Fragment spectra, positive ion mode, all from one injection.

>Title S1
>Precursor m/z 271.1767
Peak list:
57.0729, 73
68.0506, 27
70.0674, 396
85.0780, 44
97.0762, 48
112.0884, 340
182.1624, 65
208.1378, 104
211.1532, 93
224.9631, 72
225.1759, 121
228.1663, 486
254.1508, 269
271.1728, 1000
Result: Precursor loses NH3 to 254.1508. Small ions: 97.0762 C5H9N2+, 68.0506 C4H6N+. Observed at 4.7 min.

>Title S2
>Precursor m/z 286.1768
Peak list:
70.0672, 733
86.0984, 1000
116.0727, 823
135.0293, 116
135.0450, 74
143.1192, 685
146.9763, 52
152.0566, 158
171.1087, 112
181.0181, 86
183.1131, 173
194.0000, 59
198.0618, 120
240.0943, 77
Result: Ion formula probably C13H24N3O4+. Possibly formed in the source. Much of the strong signal is not assigned to this ion. Observed at 4.8 min.

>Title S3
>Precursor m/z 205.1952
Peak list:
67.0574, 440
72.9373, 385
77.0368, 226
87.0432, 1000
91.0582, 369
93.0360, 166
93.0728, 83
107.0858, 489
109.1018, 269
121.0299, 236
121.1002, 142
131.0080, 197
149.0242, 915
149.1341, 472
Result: The ion is C15H25+. Much of the strong signal is not assigned to this ion. Observed at 4.8 min.

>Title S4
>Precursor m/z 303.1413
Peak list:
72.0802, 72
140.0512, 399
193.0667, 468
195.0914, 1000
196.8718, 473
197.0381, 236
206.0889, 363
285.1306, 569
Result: Precursor loses H2O to 285.1306. Small ions: 72.0802 C4H10N+. Observed at 4.8 min.

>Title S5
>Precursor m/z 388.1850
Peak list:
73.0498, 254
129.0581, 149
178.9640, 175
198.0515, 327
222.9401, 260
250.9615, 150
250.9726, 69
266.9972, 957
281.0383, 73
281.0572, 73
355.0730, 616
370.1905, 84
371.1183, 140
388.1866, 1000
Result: The ion is C18H27N3NaO5+. Another ion of the same compound would help confirm this. Much of the strong signal is not assigned to this ion. Observed at 4.8 min.

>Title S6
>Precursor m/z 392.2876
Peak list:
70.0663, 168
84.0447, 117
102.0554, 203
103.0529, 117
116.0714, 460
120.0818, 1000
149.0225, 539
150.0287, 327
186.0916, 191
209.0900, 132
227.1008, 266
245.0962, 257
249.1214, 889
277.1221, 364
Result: Small ions: 120.0818 C8H10N+, 116.0714 C5H10NO2+, 102.0554 C4H8NO2+, 84.0447 C4H6NO+, 70.0663 C4H8N+. Often a marker: 120.0818 (phenylalanine immonium), 70.0663 (proline immonium); isomers are possible. Observed at 4.8 min.

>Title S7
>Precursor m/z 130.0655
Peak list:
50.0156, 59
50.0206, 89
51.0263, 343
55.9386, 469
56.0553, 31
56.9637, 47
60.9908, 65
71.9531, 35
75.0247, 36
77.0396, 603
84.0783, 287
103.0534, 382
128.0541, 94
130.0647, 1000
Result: The ion is C9H8N+. Observed at 4.8 min.

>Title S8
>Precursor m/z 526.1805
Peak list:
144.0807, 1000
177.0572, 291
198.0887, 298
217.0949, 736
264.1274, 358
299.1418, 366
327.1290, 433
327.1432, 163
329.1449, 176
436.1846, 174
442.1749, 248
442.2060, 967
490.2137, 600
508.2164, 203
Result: Small ions: 144.0807 C10H10N+. Observed at 4.8 min.

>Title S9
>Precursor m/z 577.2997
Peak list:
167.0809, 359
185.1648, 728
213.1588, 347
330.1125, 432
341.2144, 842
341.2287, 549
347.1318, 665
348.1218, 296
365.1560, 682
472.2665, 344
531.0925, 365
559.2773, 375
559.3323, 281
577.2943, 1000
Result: Unknown. Observed at 4.9 min.

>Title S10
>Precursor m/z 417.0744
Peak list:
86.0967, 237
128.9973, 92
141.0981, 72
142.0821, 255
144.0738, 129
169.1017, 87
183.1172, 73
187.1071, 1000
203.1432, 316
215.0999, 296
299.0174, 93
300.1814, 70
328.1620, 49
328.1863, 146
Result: Small ions: 169.1017 C13H13+, 86.0967 C5H12N+. Often a marker: 86.0967 (leucine or isoleucine immonium); isomers are possible. Observed at 4.9 min.

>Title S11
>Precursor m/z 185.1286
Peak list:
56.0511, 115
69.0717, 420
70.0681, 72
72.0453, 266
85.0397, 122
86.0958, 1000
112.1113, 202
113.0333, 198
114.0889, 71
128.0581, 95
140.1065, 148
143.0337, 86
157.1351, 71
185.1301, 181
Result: C9H17N2O2+; most likely C9H16N2O2 as [M+H]+. No structure assigned. A better scan would help confirm this. Observed at 4.9 min.
Fragment ions: m/z 72.0453 C3H6NO+; m/z 85.0397 C3H5N2O+; m/z 86.0958 C5H12N+; m/z 112.1113 C7H14N+; m/z 140.1065 C8H14NO+; m/z 185.1301 precursor

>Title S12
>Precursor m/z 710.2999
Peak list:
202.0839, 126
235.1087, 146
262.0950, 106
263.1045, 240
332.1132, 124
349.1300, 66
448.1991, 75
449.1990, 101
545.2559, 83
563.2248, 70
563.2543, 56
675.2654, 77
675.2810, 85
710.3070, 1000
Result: Precursor loses H2O + NH3 to 675.2654. Observed at 4.9 min.

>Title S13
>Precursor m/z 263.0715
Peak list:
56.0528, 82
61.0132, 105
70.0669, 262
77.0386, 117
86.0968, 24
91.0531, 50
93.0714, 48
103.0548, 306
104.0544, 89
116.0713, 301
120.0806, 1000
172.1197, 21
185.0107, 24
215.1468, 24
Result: Small ions: 116.0713 C5H10NO2+, 77.0386 C6H5+. Observed at 4.9 min.

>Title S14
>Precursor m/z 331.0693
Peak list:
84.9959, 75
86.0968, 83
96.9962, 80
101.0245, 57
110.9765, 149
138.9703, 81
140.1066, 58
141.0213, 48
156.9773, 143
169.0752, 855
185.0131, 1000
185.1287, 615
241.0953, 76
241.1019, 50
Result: Precursor loses C6H10O4 to 185.0131. Small ions: 86.0968 C5H12N+. Observed at 4.9 min.

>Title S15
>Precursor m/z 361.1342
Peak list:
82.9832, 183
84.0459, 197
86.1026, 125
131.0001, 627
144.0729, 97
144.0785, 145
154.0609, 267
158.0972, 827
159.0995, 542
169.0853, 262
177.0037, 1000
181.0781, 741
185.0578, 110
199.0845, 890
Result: Small ions: 158.0972 C11H12N+, 154.0609 C6H8N3O2+. Observed at 4.9 min.

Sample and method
Source given for the study: vinegar
Acquired on: Agilent 5977B,  TripleTOF5600
Material: commercial vinegar
Data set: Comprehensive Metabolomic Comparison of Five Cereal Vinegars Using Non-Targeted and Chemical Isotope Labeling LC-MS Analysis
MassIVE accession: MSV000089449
